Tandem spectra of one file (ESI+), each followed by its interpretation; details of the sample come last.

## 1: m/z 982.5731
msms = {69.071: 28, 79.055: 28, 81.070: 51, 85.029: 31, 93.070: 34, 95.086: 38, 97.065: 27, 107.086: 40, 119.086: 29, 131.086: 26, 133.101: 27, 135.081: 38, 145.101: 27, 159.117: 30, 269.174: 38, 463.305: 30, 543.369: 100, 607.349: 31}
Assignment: Tentatively arabidopside D, CCC=CCC1C(=O)C=CC1CCCCCCCC(=O)OCC(COC1OC(COC2OC(CO)C(O)C(O)C2O)C(O)C(O)C1O)OC(=O)CCCCCCCC1C=CC(=O)C1CC=CCC or a related isomer (C51H80O17, [M+NH4]+). Observed at 7.4 min.
Candidates for C51H80O17 [M+NH4]+, with the chance of each: arabidopside D, CCC=CCC1C(=O)C=CC1CCCCCCCC(=O)OCC(COC1OC(COC2OC(CO)C(O)C(O)C2O)C(O)C(O)C1O)OC(=O)CCCCCCCC1C=CC(=O)C1CC=CCC (0.29); none of these (0.71)

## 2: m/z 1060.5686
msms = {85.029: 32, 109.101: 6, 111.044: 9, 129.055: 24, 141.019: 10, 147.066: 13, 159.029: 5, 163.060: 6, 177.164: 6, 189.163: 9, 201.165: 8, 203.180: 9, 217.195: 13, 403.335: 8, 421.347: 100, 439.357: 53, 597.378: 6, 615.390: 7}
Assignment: Peaks explained: 439.357 C30H47O2+, 421.347 C30H45O+. Ion C52H86NO21+, likely [M+NH4]+ of C52H82O21; structure open. Class: Prenol lipids. Observed at 6.6 min.

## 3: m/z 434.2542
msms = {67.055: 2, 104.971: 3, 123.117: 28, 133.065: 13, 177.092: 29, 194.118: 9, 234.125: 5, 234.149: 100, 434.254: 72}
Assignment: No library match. Ranked ion formulas (unconfirmed): C24H36NO6+ 0.88. If C24H36NO6+: fragments: 234.149 C14H20NO2+, 177.092 C11H13O2+, 133.065 C9H9O+, 123.117 C9H15+. Observed at 5.5 min.

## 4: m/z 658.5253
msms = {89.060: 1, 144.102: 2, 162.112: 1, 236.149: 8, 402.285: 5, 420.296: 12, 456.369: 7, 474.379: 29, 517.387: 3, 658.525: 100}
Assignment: Fragment formulas: 474.379 C26H52NO6+, 456.369 C26H50NO5+, 420.296 C21H42NO7+, 236.149 C10H22NO5+. Tentative composition C37H72NO8+. Observed at 7.6 min.

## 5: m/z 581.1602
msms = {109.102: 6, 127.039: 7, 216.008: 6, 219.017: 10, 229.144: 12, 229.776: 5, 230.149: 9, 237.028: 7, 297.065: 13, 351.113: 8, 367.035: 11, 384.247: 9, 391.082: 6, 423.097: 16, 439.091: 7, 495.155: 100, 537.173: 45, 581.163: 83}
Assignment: Tentative composition C25H34KO13+. This ion alone may not settle the call. Observed at 6.3 min.

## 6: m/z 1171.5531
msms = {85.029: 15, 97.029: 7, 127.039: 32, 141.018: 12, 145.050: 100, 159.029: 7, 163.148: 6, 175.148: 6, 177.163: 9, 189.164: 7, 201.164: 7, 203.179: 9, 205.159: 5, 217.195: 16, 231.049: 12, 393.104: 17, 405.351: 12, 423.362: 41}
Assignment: Ion C55H88NaO25+, likely [M+Na]+ of C55H88O25; structure open. Class: Prenol lipids. This ion alone may not settle the call. Observed at 6.1 min.

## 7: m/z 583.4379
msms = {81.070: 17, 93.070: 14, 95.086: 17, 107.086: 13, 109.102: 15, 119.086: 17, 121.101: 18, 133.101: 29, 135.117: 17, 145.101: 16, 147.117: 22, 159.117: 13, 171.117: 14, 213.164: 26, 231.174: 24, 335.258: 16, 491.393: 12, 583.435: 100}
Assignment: Fragment formulas: 231.174 C16H23O+, 213.164 C16H21+, 147.117 C11H15+, 133.101 C10H13+, 121.101 C9H13+, 95.086 C7H11+. Tentative composition C37H59O5+. Observed at 7.6 min.

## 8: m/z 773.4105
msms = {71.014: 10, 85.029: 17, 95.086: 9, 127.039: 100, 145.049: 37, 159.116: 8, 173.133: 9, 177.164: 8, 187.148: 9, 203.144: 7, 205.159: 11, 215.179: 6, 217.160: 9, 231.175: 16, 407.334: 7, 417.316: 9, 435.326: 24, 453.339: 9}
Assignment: Fragments: 145.049 C6H9O4+, 127.039 C6H7O3+. Tentative composition C42H61O13+. Observed at 6.4 min.

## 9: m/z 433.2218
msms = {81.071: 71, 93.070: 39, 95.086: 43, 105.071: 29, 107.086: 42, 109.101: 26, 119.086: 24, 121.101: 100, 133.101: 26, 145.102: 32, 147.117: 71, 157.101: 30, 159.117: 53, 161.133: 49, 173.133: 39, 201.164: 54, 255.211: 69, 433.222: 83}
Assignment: Tentative composition C24H33O7+. Observed at 6.3 min.

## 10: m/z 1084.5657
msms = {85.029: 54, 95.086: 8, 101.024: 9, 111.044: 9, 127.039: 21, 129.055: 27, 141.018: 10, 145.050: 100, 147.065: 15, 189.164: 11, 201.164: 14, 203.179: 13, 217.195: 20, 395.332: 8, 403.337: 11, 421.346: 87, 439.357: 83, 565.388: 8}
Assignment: Tentative composition C54H86NO21+. This ion alone may not settle the call. Observed at 7.0 min.

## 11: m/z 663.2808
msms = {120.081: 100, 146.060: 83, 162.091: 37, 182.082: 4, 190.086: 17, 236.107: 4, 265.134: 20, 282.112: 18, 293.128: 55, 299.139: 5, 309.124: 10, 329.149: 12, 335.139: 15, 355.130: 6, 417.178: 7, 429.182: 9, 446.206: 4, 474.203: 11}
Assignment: Fragment formulas: 146.060 C9H8NO+, 120.081 C8H10N+. Ion C38H39N4O7+, likely [M+H]+ of C38H38N4O7; structure open. Observed at 6.6 min.

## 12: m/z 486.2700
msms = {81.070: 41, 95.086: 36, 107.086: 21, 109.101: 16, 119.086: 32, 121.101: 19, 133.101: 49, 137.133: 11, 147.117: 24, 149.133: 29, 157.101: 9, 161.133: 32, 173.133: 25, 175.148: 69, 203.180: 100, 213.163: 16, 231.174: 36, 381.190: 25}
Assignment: Tentative composition C24H40NO9+. Observed at 6.3 min.
Candidates for C24H36O9 [M+NH4]+, with the chance of each: Cryptoporic acid P, C=C1CCC2C(C)(COC(C)=O)CCCC2(C)C1COC(C(=O)O)C(CC(=O)O)C(=O)OC (0.18); none of these (0.82)

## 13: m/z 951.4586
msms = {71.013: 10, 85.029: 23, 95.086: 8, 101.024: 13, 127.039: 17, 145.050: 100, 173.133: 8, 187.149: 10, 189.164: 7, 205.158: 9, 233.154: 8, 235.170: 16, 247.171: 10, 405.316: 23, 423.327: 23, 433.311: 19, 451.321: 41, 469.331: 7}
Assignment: Tentative composition C46H72NaO19+. This ion alone may not settle the call. Observed at 5.2 min.

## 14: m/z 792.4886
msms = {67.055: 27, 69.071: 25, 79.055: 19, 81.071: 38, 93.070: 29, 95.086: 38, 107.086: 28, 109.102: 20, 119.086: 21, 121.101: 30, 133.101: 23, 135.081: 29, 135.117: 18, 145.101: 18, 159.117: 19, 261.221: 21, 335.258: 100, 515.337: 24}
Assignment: Tentative composition C43H70NO12+. Observed at 7.9 min.

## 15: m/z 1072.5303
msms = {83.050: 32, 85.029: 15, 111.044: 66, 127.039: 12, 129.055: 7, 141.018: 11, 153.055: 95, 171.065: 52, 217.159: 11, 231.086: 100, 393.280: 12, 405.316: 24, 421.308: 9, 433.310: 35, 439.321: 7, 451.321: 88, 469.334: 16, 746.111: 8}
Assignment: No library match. No confident formula. Low-mass fragments fit 153.055 C8H9O3+, 111.044 C6H7O2+, 83.050 C5H7O+. Observed at 6.0 min.

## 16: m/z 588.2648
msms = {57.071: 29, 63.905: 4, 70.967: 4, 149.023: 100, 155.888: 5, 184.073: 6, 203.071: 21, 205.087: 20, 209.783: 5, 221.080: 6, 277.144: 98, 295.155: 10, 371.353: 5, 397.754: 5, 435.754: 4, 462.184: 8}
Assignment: Tentative composition C27H42NO13+. Observed at 6.3 min.

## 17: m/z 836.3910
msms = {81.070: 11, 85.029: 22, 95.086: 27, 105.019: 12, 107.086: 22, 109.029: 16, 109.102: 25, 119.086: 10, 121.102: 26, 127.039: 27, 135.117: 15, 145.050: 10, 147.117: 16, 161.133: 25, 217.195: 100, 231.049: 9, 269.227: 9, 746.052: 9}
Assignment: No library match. No confident formula. Low-mass fragments fit 127.039 C6H7O3+, 121.102 C9H13+, 95.086 C7H11+. Observed at 5.8 min.

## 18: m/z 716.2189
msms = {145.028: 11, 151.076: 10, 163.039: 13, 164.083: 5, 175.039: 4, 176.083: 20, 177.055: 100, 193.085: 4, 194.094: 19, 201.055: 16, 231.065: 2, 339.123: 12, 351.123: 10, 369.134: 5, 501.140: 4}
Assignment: Tentative composition C34H38NO16+. Observed at 5.4 min.

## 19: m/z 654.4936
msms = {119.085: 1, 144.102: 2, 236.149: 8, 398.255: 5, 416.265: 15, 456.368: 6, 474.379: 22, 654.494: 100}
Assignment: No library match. Ranked ion formulas (unconfirmed): C37H68NO8+ 0.87. Top candidate: [M+H]+ of C37H67NO8. Low-mass fragments fit 144.102 C7H14NO2+. Observed at 7.3 min.

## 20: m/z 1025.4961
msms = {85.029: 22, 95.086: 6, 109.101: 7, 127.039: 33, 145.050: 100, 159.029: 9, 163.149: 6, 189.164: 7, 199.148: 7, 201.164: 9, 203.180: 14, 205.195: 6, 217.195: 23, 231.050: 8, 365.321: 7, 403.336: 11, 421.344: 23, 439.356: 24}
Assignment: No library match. No confident formula. Low-mass fragments fit 127.039 C6H7O3+, 109.101 C8H13+, 85.029 C4H5O2+. Observed at 5.8 min.

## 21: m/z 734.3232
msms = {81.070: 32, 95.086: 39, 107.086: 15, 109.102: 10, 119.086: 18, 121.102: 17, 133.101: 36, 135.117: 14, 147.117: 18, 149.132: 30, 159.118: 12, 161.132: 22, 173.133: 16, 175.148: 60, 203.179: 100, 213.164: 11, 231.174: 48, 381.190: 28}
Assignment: Tentative composition C33H52NO17+. Observed at 5.9 min.

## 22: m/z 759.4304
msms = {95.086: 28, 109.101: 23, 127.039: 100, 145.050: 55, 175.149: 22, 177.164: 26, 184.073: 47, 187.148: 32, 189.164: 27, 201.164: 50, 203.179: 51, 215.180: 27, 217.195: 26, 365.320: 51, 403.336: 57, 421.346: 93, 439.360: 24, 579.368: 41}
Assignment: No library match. Ranked ion formulas (unconfirmed): C42H63O12+ 0.52. Top candidate: [M+H]+ of C42H62O12. Losses from the precursor: C6H12O6 to 579.368. Low-mass fragments fit 145.050 C6H9O4+, 127.039 C6H7O3+, 95.086 C7H11+. Observed at 6.8 min.

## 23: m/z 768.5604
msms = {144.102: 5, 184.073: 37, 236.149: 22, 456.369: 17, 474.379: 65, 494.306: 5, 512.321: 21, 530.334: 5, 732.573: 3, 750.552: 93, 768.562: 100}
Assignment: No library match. No confident formula. Losses from the precursor: H2O to 750.552. Low-mass fragments fit 144.102 C7H14NO2+. Observed at 7.7 min.

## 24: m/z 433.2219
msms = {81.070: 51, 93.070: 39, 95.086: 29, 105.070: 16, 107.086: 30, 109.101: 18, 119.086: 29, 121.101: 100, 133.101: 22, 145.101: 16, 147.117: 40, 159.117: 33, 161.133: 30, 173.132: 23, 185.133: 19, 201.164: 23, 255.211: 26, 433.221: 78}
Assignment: Tentative composition C24H33O7+. Observed at 5.9 min.

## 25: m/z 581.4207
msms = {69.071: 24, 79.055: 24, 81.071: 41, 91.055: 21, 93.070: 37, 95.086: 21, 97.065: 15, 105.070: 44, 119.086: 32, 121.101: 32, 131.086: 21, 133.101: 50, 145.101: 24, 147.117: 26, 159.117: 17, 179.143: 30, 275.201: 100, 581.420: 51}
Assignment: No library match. Ranked ion formulas (unconfirmed): C37H57O5+ 0.82. If C37H57O5+: assigned ions: 275.201 C18H27O2+, 133.101 C10H13+. Observed at 7.4 min.

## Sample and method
Organism listed for the study: Viridiplantae
MS platform: Orbitrap Fusion
Study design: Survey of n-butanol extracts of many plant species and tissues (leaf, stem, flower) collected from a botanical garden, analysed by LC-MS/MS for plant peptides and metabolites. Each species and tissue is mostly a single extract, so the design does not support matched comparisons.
Setting: botanical garden, adult live plants
Project: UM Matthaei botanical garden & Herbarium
Tags: Plant peptides
